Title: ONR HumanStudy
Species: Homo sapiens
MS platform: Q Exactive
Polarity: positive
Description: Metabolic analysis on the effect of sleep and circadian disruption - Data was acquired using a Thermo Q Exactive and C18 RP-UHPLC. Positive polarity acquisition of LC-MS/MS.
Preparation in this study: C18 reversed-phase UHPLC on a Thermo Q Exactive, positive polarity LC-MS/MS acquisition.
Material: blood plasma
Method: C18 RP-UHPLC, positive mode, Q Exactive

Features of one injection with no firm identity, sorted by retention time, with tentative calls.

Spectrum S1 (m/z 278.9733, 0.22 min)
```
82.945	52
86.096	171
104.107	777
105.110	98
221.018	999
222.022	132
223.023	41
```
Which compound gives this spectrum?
No annotation.

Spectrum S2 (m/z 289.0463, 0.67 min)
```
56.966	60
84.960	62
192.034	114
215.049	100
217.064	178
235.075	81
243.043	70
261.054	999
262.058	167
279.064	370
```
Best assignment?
Tentative composition C11H11ClN4NaO2+. Another ion of the same compound would help confirm this.

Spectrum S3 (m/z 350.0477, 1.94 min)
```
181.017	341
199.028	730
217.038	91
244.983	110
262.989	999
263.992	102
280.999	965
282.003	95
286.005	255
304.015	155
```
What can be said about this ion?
Formula candidates: C12H17NO7PS+ (84% of fragment height).
